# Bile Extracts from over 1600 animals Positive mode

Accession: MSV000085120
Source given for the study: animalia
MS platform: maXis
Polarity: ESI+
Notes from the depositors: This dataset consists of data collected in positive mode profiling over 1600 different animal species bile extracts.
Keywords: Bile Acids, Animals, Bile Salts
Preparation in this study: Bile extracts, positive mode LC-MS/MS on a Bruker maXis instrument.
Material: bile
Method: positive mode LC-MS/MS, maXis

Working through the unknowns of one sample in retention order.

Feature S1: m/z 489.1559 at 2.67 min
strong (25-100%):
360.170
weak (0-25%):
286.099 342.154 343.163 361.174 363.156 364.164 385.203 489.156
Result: C21H27FN4NaO5S+; most likely C21H27FN4O5S as [M+Na]+. No structure assigned. This ion alone may not settle the call.

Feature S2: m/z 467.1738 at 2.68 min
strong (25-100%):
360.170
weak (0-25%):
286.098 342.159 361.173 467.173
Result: C21H28FN4O5S+; most likely C21H27FN4O5S as [M+H]+. No structure assigned.
Candidates for C21H27FN4O5S [M+H]+, with the chance of each: CCN1CCN(c2cc3c(cc2F)c(=O)c(C(=O)NCCS(=O)(=O)O)cn3C2CC2)CC1 (in silico), p=0.17; something else, p=0.83

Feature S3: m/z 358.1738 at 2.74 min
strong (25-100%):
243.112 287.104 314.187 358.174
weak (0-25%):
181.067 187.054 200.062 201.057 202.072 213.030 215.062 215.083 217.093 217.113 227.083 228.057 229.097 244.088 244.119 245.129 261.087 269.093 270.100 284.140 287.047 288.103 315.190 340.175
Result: C19H24N3O4+; most likely C19H23N3O4 as [M+H]+. No structure assigned. Likely class: Diazinanes.
Candidates for C19H23N3O4 [M+H]+, with the chance of each: CCN1CCN(c2cc(O)c3c(=O)c(C(=O)O)cn(C4CC4)c3c2)CC1 (in silico), p=0.13; CCN1CCN(c2cc3c(cc2O)c(=O)c(C(=O)O)cn3C2CC2)CC1, p=0.04; COc1c(N2CCNC(C)C2)ccc2c(=O)c(C(=O)O)cn(C3CC3)c12, p=0.03; something else, p=0.80
Peak assignments: 202.072 C11H10N2O2+•; 215.083 C17H11+ (loss of C2H13N3O4); 227.083 C18H11+ (loss of CH13N3O4); 229.097 C13H13N2O2+ (loss of C6H11NO2); 243.112 C14H15N2O2+ (loss of C5H9NO2); 244.119 C14H16N2O2+•; 261.087 C13H13N2O4+ (loss of C6H11N); 270.100 C18H12N3+ (loss of CH12O4); 358.174 C19H24N3O4+ precursor

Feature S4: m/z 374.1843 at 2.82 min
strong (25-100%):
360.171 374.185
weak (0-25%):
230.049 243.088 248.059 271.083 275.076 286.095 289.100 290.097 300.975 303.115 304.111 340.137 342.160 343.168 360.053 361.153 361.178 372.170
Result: Tentative composition C20H25FN3O3+.
Peak assignments: 342.160 C19H21FN3O2+ (loss of CH4O); 360.171 C19H23FN3O3+ (loss of CH2); 361.178 C19H24FN3O3+•; 374.185 C20H25FN3O3+ precursor

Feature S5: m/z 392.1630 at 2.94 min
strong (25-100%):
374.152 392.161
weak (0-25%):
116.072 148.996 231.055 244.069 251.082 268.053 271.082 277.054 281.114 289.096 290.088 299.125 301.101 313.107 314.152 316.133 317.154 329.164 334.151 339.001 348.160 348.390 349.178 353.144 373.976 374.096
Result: Precursor loses H2O to 374.152, C3H9NO2 to 301.101. Formula: undetermined. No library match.

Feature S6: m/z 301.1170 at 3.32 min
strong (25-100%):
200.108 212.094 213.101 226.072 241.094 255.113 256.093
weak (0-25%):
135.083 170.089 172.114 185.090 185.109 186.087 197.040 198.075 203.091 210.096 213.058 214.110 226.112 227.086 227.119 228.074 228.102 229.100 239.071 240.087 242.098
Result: Ion formula C16H17N2O4+; adduct and structure open. This scan alone may not settle the call.

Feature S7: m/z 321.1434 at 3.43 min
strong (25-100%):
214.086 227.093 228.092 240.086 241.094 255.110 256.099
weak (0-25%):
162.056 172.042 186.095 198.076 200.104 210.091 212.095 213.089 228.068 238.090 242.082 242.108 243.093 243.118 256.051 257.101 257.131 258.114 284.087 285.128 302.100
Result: Tentative composition C16H21N2O5+.

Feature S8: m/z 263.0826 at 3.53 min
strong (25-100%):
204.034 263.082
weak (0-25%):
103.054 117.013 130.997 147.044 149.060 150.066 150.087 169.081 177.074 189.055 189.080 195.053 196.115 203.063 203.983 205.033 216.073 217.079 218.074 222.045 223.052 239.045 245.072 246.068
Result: Tentative composition C13H12FN2O3+. This scan alone may not settle the call.
